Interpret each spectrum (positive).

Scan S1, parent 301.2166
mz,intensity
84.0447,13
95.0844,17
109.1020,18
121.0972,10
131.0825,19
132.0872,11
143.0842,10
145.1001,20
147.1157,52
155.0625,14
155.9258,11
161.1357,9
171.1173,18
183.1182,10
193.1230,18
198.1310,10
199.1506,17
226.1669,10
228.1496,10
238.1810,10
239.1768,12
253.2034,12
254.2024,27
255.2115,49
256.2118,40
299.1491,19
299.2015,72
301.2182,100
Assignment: Composition C20H29O2+; not identified further. tR 253 s.

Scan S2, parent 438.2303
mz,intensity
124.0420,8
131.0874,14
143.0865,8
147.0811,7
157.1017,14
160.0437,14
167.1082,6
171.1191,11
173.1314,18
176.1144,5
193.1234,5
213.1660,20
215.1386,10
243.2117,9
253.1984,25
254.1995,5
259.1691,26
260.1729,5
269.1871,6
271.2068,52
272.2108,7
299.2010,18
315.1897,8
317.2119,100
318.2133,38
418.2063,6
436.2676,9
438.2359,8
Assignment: Fragments with one fitting formula: 157.1017 C12H13+, 143.0865 C11H11+. tR 260 s.

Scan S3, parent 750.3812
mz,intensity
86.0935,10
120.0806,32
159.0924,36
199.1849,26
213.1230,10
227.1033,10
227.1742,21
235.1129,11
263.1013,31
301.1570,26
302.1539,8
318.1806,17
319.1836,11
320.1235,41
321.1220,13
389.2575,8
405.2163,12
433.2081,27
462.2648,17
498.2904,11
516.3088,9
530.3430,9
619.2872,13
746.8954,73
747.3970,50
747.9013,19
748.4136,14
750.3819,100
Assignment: Fragments with one fitting formula: 120.0806 C8H10N+. tR 267 s.

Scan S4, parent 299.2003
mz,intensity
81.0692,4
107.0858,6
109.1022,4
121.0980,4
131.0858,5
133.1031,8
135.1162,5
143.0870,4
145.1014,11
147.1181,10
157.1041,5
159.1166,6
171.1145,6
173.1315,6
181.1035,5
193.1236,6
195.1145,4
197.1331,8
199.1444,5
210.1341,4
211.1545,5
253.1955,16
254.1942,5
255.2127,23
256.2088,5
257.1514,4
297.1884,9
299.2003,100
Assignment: Composition C20H27O2+; not identified further. tR 273 s.

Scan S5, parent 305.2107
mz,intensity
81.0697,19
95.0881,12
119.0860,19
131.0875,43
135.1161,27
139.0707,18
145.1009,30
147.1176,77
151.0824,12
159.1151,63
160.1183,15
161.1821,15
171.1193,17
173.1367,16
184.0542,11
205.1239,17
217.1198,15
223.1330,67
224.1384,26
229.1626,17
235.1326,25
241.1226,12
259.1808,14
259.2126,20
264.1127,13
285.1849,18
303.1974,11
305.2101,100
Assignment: Composition C19H29O3+; not identified further. tR 274 s.

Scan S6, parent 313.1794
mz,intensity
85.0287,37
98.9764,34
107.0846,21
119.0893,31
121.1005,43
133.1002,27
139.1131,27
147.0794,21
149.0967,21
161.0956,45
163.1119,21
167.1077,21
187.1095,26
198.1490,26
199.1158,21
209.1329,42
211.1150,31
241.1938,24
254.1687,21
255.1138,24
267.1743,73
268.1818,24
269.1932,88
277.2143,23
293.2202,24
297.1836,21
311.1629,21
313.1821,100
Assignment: Composition C20H25O3+; not identified further. tR 281 s.

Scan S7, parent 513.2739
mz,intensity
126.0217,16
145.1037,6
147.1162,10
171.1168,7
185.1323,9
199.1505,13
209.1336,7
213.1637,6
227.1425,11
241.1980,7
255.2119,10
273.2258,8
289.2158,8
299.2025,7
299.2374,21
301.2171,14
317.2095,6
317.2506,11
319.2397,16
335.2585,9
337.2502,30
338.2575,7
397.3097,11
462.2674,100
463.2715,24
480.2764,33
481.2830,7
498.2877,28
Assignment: Fragments with one fitting formula: 171.1168 C13H15+, 147.1162 C11H15+. tR 286 s.

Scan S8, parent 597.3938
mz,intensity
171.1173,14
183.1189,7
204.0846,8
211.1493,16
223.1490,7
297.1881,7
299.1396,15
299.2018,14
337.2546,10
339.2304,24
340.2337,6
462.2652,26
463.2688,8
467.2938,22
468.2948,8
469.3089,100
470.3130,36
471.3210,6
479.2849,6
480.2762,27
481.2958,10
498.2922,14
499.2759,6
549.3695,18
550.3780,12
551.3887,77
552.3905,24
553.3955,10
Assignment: Mass differences fit CH2O2 to 551.3887. Fragments with one fitting formula: 171.1173 C13H15+. tR 291 s.

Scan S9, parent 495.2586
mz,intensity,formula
121.1000,11,
130.0495,8,
147.1186,14,
159.1162,12,C12H15+
173.1327,9,C13H17+
177.1272,8,C12H17O+
185.1315,11,C14H17+
193.1230,10,C12H17O2+
253.1951,20,C19H25+
255.2120,23,C19H27+
271.2067,14,C19H27O+
273.2203,26,C19H29O+
289.2259,9,
299.2001,61,C20H27O2+
300.2032,13,
301.2119,29,
317.2090,16,
317.2502,10,
319.2254,100,C20H31O3+
320.2310,21,
337.2503,22,
351.1840,9,
451.1701,13,
462.2683,44,
463.2655,9,
480.2773,18,
493.2379,10,
493.2962,9,
Assignment: C26H39O9+; most likely C26H38O9 as [M+H]+. No structure assigned. Confidence 0.74. tR 296 s.

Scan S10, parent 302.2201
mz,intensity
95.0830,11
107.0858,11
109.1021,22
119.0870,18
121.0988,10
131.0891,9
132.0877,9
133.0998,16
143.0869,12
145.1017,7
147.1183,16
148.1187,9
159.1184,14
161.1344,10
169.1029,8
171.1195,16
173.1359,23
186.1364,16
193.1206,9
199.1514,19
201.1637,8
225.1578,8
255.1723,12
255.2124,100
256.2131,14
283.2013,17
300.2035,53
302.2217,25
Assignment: Fragments with one fitting formula: 109.1021 C8H13+, 107.0858 C8H11+. tR 299 s.

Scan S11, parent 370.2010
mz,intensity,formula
119.0841,3,
121.0601,3,
149.0946,4,
171.1083,3,
178.0749,3,
199.1136,4,
199.1365,3,
209.0943,3,
209.1137,7,
222.2037,5,
223.1105,4,C16H15O+
253.1853,3,
254.1797,4,
286.1846,3,
300.1969,100,C19H26NO2+
301.1992,31,
305.2174,3,
317.2175,4,
342.2079,36,C21H28NO3+
342.2917,3,
343.2100,13,
343.3868,3,
351.1811,4,
351.2143,5,
354.2523,3,
368.1863,4,
368.3177,4,
370.2004,3,C22H28NO4+ (precursor)
Assignment: Ion formula probably C22H28NO4+. Confidence 0.87. tR 300 s.

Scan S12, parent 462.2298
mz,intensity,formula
121.1039,21,
126.0216,56,C2H8NO3S+
130.0498,63,C5H8NO3+
145.0995,18,
147.1169,16,C11H15+
149.1333,21,C11H17+
162.0225,44,C5H8NO3S+
171.1187,31,
183.1154,21,
197.1313,23,
211.1488,23,C16H19+
215.1816,23,C13H27S+
227.1790,22,C17H23+
253.1938,97,C19H25+
254.1993,67,
255.2040,37,
299.2002,100,C20H27O2+
300.2067,25,C20H28O2+•
339.2651,19,
378.1595,24,
414.2050,36,
416.2242,100,C24H34NO3S+
429.3030,20,
443.2697,22,
459.2758,20,
459.3529,16,
460.2782,28,
462.2285,63,C25H36NO5S+ (precursor)
Assignment: Ion formula probably C25H36NO5S+. Confidence 0.60. tR 306 s.

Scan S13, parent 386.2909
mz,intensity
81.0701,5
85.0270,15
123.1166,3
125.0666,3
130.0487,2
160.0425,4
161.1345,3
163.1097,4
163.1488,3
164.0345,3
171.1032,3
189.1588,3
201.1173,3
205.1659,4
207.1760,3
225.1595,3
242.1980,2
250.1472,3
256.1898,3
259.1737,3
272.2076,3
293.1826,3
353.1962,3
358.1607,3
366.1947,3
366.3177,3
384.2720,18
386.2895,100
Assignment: Composition C21H40NO5+; not identified further. A better scan would help confirm this. tR 311 s.

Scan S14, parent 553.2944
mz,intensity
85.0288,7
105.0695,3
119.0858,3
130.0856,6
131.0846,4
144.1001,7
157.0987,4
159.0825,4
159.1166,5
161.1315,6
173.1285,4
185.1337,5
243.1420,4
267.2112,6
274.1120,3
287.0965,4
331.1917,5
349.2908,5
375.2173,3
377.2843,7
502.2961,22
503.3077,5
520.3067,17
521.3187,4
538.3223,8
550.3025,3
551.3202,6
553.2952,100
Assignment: Fragments with one fitting formula: 159.1166 C12H15+, 131.0846 C10H11+, 119.0858 C9H11+, 105.0695 C8H9+, 85.0288 C4H5O2+. tR 315 s.

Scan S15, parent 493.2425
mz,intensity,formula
113.0220,3,
121.1013,2,
133.1038,2,
147.0786,3,
149.0958,15,C10H13O+
159.0289,2,
160.0422,3,
163.1117,4,C11H15O+
189.1283,3,
253.1926,2,
269.1891,3,
271.2035,17,
272.2079,6,
273.2169,3,
299.2022,6,C20H27O2+
300.2022,4,
301.2150,2,
315.1975,8,
317.2105,94,C20H29O3+
318.2144,20,
319.2232,3,
333.2128,2,
444.2860,2,
475.2339,2,
491.2305,2,
491.2567,3,
491.3108,4,
493.2411,100,C26H37O9+ (precursor)
Assignment: C26H37O9+; most likely C26H36O9 as [M+H]+. No structure assigned. Confidence 0.84. tR 323 s.

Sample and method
Organism or sample type: Mus musculus
Mass spectrometer: maXis
Preparation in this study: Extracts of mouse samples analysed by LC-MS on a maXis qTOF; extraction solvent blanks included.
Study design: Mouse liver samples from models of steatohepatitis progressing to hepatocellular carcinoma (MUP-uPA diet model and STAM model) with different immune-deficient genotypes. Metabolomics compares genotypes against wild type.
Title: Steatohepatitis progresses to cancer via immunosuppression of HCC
